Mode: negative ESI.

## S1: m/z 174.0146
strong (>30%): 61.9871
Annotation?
Tentative composition C4H4N3O5-.

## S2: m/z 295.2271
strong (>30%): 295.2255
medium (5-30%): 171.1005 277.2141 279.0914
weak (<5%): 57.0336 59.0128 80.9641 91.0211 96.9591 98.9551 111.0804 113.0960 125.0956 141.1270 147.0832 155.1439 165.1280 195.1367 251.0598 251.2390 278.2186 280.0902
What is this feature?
Ion formula C18H31O3-; adduct and structure open.

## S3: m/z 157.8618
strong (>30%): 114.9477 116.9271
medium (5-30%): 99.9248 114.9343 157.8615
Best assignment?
Likely inorganic or metal-containing ion.

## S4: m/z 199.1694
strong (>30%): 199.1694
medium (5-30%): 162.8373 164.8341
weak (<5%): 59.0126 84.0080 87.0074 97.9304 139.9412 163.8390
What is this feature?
Ion C12H23O2-, likely [M-H]- of C12H24O2; structure open.

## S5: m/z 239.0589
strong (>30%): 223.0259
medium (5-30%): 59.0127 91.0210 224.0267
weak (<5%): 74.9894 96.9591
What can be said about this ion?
Formula candidates: C8H15O6S- (score 0.70, explains 82%); C9H11N4O2S- (score 0.19, explains 77%). Top candidate: [M-H]- of C8H16O6S. Under C8H15O6S-: fragments: 223.0259 C7H11O6S-, 91.0210 C3H7OS-, 59.0127 C2H3O2-.

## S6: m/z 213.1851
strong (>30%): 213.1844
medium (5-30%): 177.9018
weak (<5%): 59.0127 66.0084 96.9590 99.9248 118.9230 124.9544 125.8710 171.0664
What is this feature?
Ion C13H25O2-, likely [M-H]- of C13H26O2; structure open.

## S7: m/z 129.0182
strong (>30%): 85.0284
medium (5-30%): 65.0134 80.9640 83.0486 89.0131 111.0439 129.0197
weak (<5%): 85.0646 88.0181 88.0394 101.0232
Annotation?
Tentative composition C5H5O4-. This spectrum alone may not be enough to confirm it.
Peaks:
- 85.0284 C4H5O2-
- 101.0232 C4H5O3-

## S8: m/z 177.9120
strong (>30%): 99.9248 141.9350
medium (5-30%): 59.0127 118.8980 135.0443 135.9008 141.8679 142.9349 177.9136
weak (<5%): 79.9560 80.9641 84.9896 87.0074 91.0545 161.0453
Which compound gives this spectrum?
Precursor loses HCl to 141.9350, C2H2O to 135.9008.

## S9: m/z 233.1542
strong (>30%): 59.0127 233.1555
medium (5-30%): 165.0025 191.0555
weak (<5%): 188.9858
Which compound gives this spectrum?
Fragments with one fitting formula: 59.0127 C2H3O2-. Formula candidates: C15H21O2- (score 0.55, explains 33%). Top candidate: [M-H]- of C15H22O2.

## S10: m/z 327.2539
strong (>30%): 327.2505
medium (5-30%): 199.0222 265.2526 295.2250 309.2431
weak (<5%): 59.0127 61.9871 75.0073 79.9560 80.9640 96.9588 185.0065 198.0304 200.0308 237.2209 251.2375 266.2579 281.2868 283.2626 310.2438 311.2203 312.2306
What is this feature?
Precursor loses H2O to 309.2431, CH4O to 295.2250, CO2 to 283.2626. Fragments with one fitting formula: 75.0073 C2H3O3-, 59.0127 C2H3O2-.

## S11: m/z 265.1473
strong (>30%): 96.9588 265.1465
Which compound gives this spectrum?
Ion C12H25O4S-, likely [M-H]- of C12H26O4S; structure open. A better scan would help confirm this.
Peaks:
- 96.9588 HO4S-
- 265.1465 precursor
Ranked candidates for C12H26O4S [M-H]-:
- 0.21 Dodecyl sulfate, CCCCCCCCCCCCOS(=O)(=O)O
- 0.04 dodecan-5-yl hydrogen sulfate, CCCCCCCC(CCCC)OS(=O)(=O)O
- 0.04 dodecan-4-yl hydrogen sulfate, CCCCCCCCC(CCC)OS(=O)(=O)O
- 0.03 dodecan-6-yl hydrogen sulfate, CCCCCCC(CCCCC)OS(=O)(=O)O
- 0.68 other

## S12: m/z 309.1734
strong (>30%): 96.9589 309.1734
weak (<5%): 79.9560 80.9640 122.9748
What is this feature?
[M-H]- of C14H30O5S; probably C12-ae1s (tentative), CCCCCCCCCCCCOCCOS(=O)(=O)O or a near isomer. Likely class: Organic sulfuric acids and derivatives.
Peaks:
- 80.9640 HO3S-
- 96.9589 HO4S-
- 122.9748 C2H3O4S-
- 309.1734 precursor
Ranked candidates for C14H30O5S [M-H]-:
- 0.81 C12-ae1s (tentative), CCCCCCCCCCCCOCCOS(=O)(=O)O
- 0.19 other

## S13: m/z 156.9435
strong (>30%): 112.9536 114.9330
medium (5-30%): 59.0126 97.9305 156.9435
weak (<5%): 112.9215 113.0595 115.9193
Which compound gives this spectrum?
Probably not a sample metabolite as such: nickel adduct ion, NiC5H2NNa-.

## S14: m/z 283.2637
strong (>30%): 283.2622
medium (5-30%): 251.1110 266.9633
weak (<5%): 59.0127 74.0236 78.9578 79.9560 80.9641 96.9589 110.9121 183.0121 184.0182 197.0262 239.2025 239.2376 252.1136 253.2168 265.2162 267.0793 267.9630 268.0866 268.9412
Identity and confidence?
Fragments with one fitting formula: 74.0236 C2H4NO2-, 59.0127 C2H3O2-.

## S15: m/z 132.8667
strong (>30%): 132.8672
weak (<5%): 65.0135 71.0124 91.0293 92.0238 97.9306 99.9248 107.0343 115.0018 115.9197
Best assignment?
Not annotated.

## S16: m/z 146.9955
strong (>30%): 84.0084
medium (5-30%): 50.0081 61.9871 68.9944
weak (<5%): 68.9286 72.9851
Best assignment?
Tentative composition C4H4ClN2O2-. A better scan would help confirm this.
Peaks:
- 72.9851 C3H2Cl-
- 84.0084 C3H2NO2-

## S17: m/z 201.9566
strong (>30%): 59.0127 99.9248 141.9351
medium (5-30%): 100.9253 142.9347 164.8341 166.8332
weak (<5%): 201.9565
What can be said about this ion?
Likely inorganic or metal-containing ion.

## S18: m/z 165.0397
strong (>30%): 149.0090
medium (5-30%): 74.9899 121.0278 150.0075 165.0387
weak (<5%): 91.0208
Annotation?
Formula candidates: C6H5N4O2- (score 0.50, explains 59%). Top candidate: [M-H]- of C6H6N4O2.

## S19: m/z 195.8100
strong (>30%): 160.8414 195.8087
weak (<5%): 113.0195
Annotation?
Likely inorganic or metal-containing ion. A better scan would help confirm this.

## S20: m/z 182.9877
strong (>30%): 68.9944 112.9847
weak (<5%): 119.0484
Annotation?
Ion formula C3HF6O2-; adduct and structure open. Likely class: Organooxygen compounds. A better scan would help confirm this.
Peaks:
- 68.9944 CF3-
- 112.9847 C2F3O2-

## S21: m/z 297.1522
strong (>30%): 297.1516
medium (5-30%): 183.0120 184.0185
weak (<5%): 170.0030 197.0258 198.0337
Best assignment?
Ion C16H25O3S-, likely [M-H]- of C16H26O3S; structure open.

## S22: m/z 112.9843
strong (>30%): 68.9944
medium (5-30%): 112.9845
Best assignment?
[M-H]- of C2HF3O2, probably Trifluoroacetic acid, O=C(O)C(F)(F)F. Likely class: Carboxylic acids and derivatives. A better scan would help confirm this.
Peaks:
- 68.9944 CF3-
- 112.9845 precursor
Ranked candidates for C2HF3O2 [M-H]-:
- 0.72 Trifluoroacetic acid, O=C(O)C(F)(F)F
- 0.28 other

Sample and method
Species named by the depositors: Rattus norvegicus
Acquired on: Thermo Q Exactive HF-X Orbitrap
Run details: method: negative ion mode, reversed phase HSS T3; chromatography: Reversed phase; ACQUITY UPLC HSS T3 (100 x 2.1mm,1.8um); material: Rat H9C2 cell line
Data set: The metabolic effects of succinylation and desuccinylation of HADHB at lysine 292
